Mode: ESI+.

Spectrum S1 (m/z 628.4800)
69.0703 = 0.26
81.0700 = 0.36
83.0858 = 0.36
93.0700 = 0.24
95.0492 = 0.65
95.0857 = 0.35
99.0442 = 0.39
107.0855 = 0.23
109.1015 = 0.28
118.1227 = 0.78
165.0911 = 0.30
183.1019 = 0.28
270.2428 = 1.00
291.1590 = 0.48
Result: Ion formula probably C35H66NO8+. Observed at 5.7 min.
Peaks:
- 69.0703 = C5H9+
- 81.0700 = C6H9+
- 83.0858 = C6H11+
- 93.0700 = C7H9+
- 95.0492 = C6H7O+
- 95.0857 = C7H11+
- 99.0442 = C5H7O2+
- 107.0855 = C8H11+
- 109.1015 = C8H13+
- 165.0911 = C10H13O2+
- 183.1019 = C10H15O3+
- 270.2428 = C16H32NO2+
- 291.1590 = C17H23O4+

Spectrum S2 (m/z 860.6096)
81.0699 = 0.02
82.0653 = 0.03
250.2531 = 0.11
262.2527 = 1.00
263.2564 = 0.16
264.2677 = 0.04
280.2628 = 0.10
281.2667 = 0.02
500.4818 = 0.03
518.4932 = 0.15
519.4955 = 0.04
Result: A weak lead: Hex2Cer 34:2;O2, C46H85NO13, [M+H]+. Observed at 5.7 min.
Peaks:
- 250.2531 = C17H32N+
- 262.2527 = C18H32N+
- 264.2677 = C18H34N+
- 280.2628 = C18H34NO+
- 518.4932 = C34H64NO2+

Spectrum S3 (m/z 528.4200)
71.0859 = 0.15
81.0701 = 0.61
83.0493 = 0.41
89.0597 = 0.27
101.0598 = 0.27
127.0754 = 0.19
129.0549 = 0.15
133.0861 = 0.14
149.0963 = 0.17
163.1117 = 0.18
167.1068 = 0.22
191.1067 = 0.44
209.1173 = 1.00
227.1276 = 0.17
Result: Fragments with one fitting formula: 129.0549 C6H9O3+, 89.0597 C4H9O2+, 81.0701 C6H9+, 71.0859 C5H11+. Commonly read as 89.0597 (polyethylene glycol unit), though other structures fit. Observed at 5.7 min.

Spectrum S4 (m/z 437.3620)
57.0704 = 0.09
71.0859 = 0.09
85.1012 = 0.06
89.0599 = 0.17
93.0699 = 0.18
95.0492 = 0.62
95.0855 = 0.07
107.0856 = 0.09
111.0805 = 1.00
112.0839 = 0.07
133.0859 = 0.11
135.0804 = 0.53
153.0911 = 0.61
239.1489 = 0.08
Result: Ion formula probably C27H49O4+. Observed at 5.7 min.
Peaks:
- 57.0704 = C4H9+
- 71.0859 = C5H11+
- 85.1012 = C6H13+
- 93.0699 = C7H9+
- 95.0492 = C6H7O+
- 95.0855 = C7H11+
- 107.0856 = C8H11+
- 111.0805 = C7H11O+
- 135.0804 = C9H11O+
- 153.0911 = C9H13O2+

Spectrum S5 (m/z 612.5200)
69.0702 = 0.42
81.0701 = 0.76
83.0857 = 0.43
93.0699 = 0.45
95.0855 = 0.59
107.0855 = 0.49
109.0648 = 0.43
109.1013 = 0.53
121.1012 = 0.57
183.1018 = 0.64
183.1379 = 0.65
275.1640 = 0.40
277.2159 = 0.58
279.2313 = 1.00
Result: Ion formula probably C36H70NO6+. Observed at 5.7 min.
Peaks:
- 69.0702 = C5H9+
- 81.0701 = C6H9+
- 83.0857 = C6H11+
- 93.0699 = C7H9+
- 95.0855 = C7H11+
- 107.0855 = C8H11+
- 109.0648 = C7H9O+
- 109.1013 = C8H13+
- 183.1018 = C10H15O3+
- 183.1379 = C11H19O2+
- 275.1640 = C17H23O3+
- 277.2159 = C18H29O2+
- 279.2313 = C18H31O2+

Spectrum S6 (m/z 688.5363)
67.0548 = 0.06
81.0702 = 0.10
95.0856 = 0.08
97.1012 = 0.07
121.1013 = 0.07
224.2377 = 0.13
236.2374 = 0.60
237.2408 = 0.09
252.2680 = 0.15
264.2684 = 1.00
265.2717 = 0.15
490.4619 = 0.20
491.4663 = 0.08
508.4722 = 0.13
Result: Probably HexCer 32:1;O3, C38H73NO9, as [M+H]+. Observed at 5.7 min.
Peaks:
- 67.0548 = C5H7+
- 81.0702 = C6H9+
- 95.0856 = C7H11+
- 97.1012 = C7H13+
- 224.2377 = C15H30N+
- 236.2374 = C16H30N+
- 252.2680 = C17H34N+
- 264.2684 = C18H34N+
- 490.4619 = C32H60NO2+
- 508.4722 = C32H62NO3+

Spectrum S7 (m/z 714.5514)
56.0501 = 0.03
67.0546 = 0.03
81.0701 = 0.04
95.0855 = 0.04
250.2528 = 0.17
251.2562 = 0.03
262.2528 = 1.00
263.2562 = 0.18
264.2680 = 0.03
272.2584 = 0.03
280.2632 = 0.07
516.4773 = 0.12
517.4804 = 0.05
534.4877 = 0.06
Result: A weak lead: HexCer 34:2;O3, C40H75NO9, [M+H]+. Observed at 5.8 min.
Peaks:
- 81.0701 = C6H9+
- 95.0855 = C7H11+
- 250.2528 = C17H32N+
- 262.2528 = C18H32N+
- 280.2632 = C18H34NO+
- 516.4773 = C34H62NO2+
- 534.4877 = C34H64NO3+

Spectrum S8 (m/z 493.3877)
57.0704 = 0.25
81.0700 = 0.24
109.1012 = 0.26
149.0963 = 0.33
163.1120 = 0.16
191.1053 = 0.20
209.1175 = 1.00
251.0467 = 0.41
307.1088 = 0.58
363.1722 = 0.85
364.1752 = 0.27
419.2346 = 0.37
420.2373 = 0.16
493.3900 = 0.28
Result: Fragments with one fitting formula: 109.1012 C8H13+, 81.0700 C6H9+, 57.0704 C4H9+. Observed at 5.8 min.

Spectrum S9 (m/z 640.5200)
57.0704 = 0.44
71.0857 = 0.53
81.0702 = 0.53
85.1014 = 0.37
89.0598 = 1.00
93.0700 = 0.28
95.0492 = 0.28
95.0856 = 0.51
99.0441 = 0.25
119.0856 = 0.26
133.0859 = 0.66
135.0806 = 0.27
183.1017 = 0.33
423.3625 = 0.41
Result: Fragments with one fitting formula: 119.0856 C9H11+, 95.0856 C7H11+, 93.0700 C7H9+, 89.0598 C4H9O2+, 85.1014 C6H13+, 81.0702 C6H9+, 71.0857 C5H11+, 57.0704 C4H9+. Commonly read as 89.0598 (polyethylene glycol unit), though other structures fit. Observed at 5.8 min.

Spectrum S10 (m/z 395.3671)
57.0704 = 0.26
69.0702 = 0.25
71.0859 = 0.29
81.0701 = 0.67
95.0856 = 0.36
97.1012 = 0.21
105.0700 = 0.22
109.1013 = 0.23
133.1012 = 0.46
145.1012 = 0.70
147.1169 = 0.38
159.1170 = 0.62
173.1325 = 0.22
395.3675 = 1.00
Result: Likely formula C29H50O2 ([M+H-2H2O]+, ion C29H47+). Class: Steroids and steroid derivatives. Observed at 5.8 min.
Peaks:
- 57.0704 = C4H9+
- 69.0702 = C5H9+
- 71.0859 = C5H11+
- 81.0701 = C6H9+
- 95.0856 = C7H11+
- 97.1012 = C7H13+
- 105.0700 = C8H9+
- 109.1013 = C8H13+
- 133.1012 = C10H13+
- 145.1012 = C11H13+
- 147.1169 = C11H15+
- 159.1170 = C12H15+
- 173.1325 = C13H17+
- 395.3675 = C29H47+ precursor

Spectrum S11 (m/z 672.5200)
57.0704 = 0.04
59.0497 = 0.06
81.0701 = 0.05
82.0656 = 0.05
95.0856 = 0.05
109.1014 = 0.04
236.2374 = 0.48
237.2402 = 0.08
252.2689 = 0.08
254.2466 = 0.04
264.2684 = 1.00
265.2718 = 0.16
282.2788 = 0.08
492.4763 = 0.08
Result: Ranked ion formulas (unconfirmed): C41H70NO6+ (score 0.55, explains 88%). The first would be C41H66O6 as [M+NH4]+. If C41H70NO6+: fragment formulas: 492.4763 C32H62NO2+, 282.2788 C18H36NO+, 264.2684 C18H34N+, 254.2466 C16H32NO+, 252.2689 C17H34N+, 236.2374 C16H30N+, 109.1014 C8H13+, 95.0856 C7H11+, 81.0701 C6H9+, 59.0497 C3H7O+, 57.0704 C4H9+. Observed at 5.8 min.

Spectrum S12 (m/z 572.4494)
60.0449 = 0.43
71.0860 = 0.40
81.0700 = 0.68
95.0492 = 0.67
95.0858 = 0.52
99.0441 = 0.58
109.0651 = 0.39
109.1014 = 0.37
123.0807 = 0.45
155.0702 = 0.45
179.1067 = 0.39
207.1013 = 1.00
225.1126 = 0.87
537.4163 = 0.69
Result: Ion formula probably C32H62NO7+. Observed at 5.8 min.
Peaks:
- 71.0860 = C5H11+
- 81.0700 = C6H9+
- 95.0492 = C6H7O+
- 95.0858 = C7H11+
- 99.0441 = C5H7O2+
- 109.0651 = C7H9O+
- 109.1014 = C8H13+
- 123.0807 = C8H11O+
- 155.0702 = C8H11O3+
- 179.1067 = C11H15O2+
- 207.1013 = C12H15O3+
- 225.1126 = C12H17O4+
- 537.4163 = C32H57O6+ loss of H2O + NH3

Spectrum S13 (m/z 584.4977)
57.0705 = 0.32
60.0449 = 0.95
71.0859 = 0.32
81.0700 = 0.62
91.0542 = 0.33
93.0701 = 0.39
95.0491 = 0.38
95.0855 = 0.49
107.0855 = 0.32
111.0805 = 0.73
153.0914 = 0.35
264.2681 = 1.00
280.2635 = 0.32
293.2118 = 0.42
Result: Fragments with one fitting formula: 107.0855 C8H11+, 95.0855 C7H11+, 93.0701 C7H9+, 91.0542 C7H7+, 81.0700 C6H9+, 71.0859 C5H11+, 60.0449 C2H6NO+, 57.0705 C4H9+. Commonly read as 91.0542 (benzyl or tropylium), though other structures fit. Observed at 5.8 min.

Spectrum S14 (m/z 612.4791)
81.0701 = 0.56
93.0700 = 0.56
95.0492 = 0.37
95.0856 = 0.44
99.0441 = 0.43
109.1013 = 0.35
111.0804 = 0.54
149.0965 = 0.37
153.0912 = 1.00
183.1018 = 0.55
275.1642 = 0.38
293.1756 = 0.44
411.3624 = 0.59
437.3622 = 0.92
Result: Ion formula probably C35H66NO7+. Observed at 5.8 min.
Peaks:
- 81.0701 = C6H9+
- 93.0700 = C7H9+
- 95.0492 = C6H7O+
- 95.0856 = C7H11+
- 99.0441 = C5H7O2+
- 109.1013 = C8H13+
- 111.0804 = C7H11O+
- 149.0965 = C10H13O+
- 153.0912 = C9H13O2+
- 183.1018 = C10H15O3+
- 275.1642 = C17H23O3+
- 293.1756 = C17H25O4+
- 437.3622 = C27H49O4+

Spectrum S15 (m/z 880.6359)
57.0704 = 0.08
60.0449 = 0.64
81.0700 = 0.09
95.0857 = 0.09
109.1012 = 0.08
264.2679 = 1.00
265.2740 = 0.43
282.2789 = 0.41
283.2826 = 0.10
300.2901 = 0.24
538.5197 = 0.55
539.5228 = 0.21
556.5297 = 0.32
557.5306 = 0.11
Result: Mass differences fit C12H20O10 to 556.5297. Fragments with one fitting formula: 109.1012 C8H13+, 95.0857 C7H11+, 81.0700 C6H9+, 60.0449 C2H6NO+, 57.0704 C4H9+. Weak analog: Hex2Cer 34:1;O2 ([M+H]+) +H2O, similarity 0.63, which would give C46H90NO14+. Observed at 5.8 min.

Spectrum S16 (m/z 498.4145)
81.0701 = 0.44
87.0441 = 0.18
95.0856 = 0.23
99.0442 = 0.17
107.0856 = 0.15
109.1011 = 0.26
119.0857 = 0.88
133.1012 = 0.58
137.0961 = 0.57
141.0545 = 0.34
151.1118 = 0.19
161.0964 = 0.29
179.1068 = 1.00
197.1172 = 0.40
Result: Ion formula probably C29H56NO5+. Observed at 5.8 min.
Peaks:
- 81.0701 = C6H9+
- 87.0441 = C4H7O2+
- 95.0856 = C7H11+
- 99.0442 = C5H7O2+
- 107.0856 = C8H11+
- 109.1011 = C8H13+
- 119.0857 = C9H11+
- 133.1012 = C10H13+
- 137.0961 = C9H13O+
- 141.0545 = C7H9O3+
- 151.1118 = C10H15O+
- 161.0964 = C11H13O+
- 179.1068 = C11H15O2+
- 197.1172 = C11H17O3+

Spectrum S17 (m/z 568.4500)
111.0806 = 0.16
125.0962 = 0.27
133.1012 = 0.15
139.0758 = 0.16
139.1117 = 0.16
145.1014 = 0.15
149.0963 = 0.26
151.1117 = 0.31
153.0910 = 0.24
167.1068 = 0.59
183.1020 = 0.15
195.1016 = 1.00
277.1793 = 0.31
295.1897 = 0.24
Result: Fragments with one fitting formula: 145.1014 C11H13+, 133.1012 C10H13+. Ranked ion formulas (unconfirmed): C33H63NO4P+ (score 0.13, explains 96%). Observed at 5.8 min.

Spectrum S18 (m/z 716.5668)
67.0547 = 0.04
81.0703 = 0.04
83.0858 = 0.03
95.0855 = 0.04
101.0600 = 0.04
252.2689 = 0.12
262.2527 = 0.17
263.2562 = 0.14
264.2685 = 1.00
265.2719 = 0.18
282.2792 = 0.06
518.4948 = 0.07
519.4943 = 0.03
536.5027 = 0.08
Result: Probably HexCer 34:1;O3, C40H77NO9, as [M+H]+. Observed at 5.9 min.
Peaks:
- 95.0855 = C7H11+
- 252.2689 = C17H34N+
- 262.2527 = C18H32N+
- 264.2685 = C18H34N+
- 282.2792 = C18H36NO+
- 518.4948 = C34H64NO2+
- 536.5027 = C34H66NO3+

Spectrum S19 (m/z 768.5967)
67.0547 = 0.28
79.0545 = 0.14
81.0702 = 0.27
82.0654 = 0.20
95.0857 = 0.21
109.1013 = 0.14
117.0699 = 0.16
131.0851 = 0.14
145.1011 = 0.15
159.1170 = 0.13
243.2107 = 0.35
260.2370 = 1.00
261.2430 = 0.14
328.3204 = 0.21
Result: A weak lead: HexCer 38:3;O3, C44H81NO9, [M+H]+. Observed at 5.9 min.
Peaks:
- 67.0547 = C5H7+
- 79.0545 = C6H7+
- 81.0702 = C6H9+
- 82.0654 = C5H8N+
- 95.0857 = C7H11+
- 109.1013 = C8H13+
- 117.0699 = C9H9+
- 131.0851 = C10H11+
- 145.1011 = C11H13+
- 159.1170 = C12H15+
- 243.2107 = C18H27+
- 260.2370 = C18H30N+
- 328.3204 = C20H42NO2+

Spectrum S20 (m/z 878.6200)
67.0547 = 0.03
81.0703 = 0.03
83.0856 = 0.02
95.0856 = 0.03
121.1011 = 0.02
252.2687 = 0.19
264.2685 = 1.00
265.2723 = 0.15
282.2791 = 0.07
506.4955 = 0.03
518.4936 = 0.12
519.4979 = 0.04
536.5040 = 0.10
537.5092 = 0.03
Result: A weak lead: Hex2Cer 34:1;O3, C46H87NO14, [M+H]+. Observed at 5.9 min.
Peaks:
- 252.2687 = C17H34N+
- 264.2685 = C18H34N+
- 282.2791 = C18H36NO+
- 518.4936 = C34H64NO2+
- 536.5040 = C34H66NO3+

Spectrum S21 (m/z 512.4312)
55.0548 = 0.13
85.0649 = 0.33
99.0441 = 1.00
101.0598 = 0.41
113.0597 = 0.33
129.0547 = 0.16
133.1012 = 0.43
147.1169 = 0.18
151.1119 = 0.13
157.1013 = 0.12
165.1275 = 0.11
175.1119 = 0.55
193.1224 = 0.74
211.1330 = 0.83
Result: Likely formula C30H54O5 ([M+NH4]+, ion C30H58NO5+). Observed at 5.9 min.
Peaks:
- 55.0548 = C4H7+
- 85.0649 = C5H9O+
- 99.0441 = C5H7O2+
- 101.0598 = C5H9O2+
- 113.0597 = C6H9O2+
- 129.0547 = C6H9O3+
- 133.1012 = C10H13+
- 147.1169 = C11H15+
- 151.1119 = C10H15O+
- 157.1013 = C12H13+
- 165.1275 = C11H17O+
- 175.1119 = C12H15O+
- 193.1224 = C12H17O2+
- 211.1330 = C12H19O3+

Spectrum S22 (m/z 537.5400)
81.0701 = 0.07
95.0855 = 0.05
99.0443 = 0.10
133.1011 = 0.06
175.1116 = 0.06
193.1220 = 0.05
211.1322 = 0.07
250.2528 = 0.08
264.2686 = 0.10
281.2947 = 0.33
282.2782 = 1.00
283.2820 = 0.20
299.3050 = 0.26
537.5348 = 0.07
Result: [M+H]+ of C34H68N2O2; a weak lead is N-[2-(hexadecanoylamino)ethyl]hexadecanamide, CCCCCCCCCCCCCCCC(=O)NCCNC(=O)CCCCCCCCCCCCCCC or something close to it. Class: Fatty Acyls. Observed at 5.9 min.
Peaks:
- 81.0701 = C6H9+
- 95.0855 = C7H11+
- 99.0443 = C5H7O2+
- 133.1011 = C10H13+
- 175.1116 = C12H15O+
- 193.1220 = C12H17O2+
- 250.2528 = C17H32N+
- 264.2686 = C18H34N+
- 281.2947 = C18H37N2+
- 282.2782 = C18H36NO+
- 299.3050 = C18H39N2O+
- 537.5348 = C34H69N2O2+ precursor
Possible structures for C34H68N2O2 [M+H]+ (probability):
- N-[2-(hexadecanoylamino)ethyl]hexadecanamide, CCCCCCCCCCCCCCCC(=O)NCCNC(=O)CCCCCCCCCCCCCCC (68%)
- other (32%)

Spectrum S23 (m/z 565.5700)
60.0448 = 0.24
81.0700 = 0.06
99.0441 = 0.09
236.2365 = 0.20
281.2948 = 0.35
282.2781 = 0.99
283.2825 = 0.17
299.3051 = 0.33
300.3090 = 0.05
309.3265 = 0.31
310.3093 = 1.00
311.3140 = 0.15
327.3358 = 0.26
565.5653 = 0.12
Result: Likely N-[2-(hexadecanoylamino)ethyl]octadecanamide, CCCCCCCCCCCCCCCCCC(=O)NCCNC(=O)CCCCCCCCCCCCCCC or a close isomer (C36H72N2O2, [M+H]+). Observed at 5.9 min.
Peaks:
- 60.0448 = C2H6NO+
- 81.0700 = C6H9+
- 99.0441 = C5H7O2+
- 236.2365 = C16H30N+
- 281.2948 = C18H37N2+
- 282.2781 = C18H36NO+
- 299.3051 = C18H39N2O+
- 309.3265 = C20H41N2+
- 310.3093 = C20H40NO+
- 327.3358 = C20H43N2O+
- 565.5653 = C36H73N2O2+ precursor
Possible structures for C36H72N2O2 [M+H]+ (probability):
- N-[2-(hexadecanoylamino)ethyl]octadecanamide, CCCCCCCCCCCCCCCCCC(=O)NCCNC(=O)CCCCCCCCCCCCCCC (72%)
- other (28%)

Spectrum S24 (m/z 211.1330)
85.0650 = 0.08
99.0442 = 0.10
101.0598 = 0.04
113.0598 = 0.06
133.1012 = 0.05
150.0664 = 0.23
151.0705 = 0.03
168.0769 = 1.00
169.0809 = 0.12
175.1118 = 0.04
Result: Likely formula C12H18O3 ([M+H]+, ion C12H19O3+). Observed at 5.9 min.

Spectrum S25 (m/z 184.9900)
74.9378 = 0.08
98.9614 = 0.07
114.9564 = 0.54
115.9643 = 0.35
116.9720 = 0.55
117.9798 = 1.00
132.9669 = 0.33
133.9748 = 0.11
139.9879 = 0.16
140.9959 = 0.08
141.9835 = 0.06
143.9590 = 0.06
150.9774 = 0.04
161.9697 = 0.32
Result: Reads as inorganic or metal-containing ion. Observed at 5.9 min.

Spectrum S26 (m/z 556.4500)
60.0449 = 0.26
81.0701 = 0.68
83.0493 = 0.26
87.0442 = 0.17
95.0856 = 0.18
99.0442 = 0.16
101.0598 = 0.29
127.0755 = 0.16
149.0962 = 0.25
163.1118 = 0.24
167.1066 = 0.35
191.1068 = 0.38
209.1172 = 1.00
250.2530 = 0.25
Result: Fragments with one fitting formula: 95.0856 C7H11+, 87.0442 C4H7O2+, 81.0701 C6H9+, 60.0449 C2H6NO+. Ranked ion formulas (unconfirmed): C32H63NO4P+ (score 0.12, explains 100%). Observed at 5.9 min.

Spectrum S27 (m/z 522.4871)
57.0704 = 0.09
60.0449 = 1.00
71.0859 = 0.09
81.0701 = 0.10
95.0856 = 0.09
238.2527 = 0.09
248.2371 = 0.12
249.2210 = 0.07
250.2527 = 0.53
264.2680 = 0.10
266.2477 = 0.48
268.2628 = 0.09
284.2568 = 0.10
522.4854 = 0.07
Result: Likely formula C33H65NO4 ([M+H-H2O]+, ion C33H64NO3+). Observed at 5.9 min.
Peaks:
- 57.0704 = C4H9+
- 60.0449 = C2H6NO+
- 71.0859 = C5H11+
- 81.0701 = C6H9+
- 95.0856 = C7H11+
- 238.2527 = C16H32N+
- 248.2371 = C17H30N+
- 249.2210 = C17H29O+
- 250.2527 = C17H32N+
- 264.2680 = C18H34N+
- 266.2477 = C17H32NO+
- 268.2628 = C17H34NO+
- 284.2568 = C17H34NO2+
- 522.4854 = C33H64NO3+ precursor

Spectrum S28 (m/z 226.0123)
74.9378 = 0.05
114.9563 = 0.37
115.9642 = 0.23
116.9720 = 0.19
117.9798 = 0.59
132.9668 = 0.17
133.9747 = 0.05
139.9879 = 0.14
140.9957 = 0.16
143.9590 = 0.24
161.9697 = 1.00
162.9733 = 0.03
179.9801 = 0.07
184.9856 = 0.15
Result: Reads as inorganic or metal-containing ion. Observed at 6.0 min.

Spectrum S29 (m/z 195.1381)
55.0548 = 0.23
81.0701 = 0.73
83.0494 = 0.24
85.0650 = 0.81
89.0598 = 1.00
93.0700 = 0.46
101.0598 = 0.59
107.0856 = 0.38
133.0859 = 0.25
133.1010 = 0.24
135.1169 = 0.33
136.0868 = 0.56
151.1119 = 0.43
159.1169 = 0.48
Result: Likely formula C12H18O2 ([M+H]+, ion C12H19O2+). Observed at 6.0 min.
Peaks:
- 55.0548 = C4H7+
- 81.0701 = C6H9+
- 83.0494 = C5H7O+
- 85.0650 = C5H9O+
- 93.0700 = C7H9+
- 101.0598 = C5H9O2+ loss of C7H10
- 107.0856 = C8H11+ loss of C4H8O2
- 133.1010 = C10H13+ loss of C2H6O2
- 135.1169 = C10H15+ loss of C2H4O2
- 151.1119 = C10H15O+ loss of C2H4O
- 159.1169 = C12H15+ loss of 2 H2O

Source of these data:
Organism: Homo sapiens
Acquired on: Q Exactive
This injection: material: feces; method: C18 reverse phase, positive ESI, Q Exactive; extract: ethanol-water (9:1)
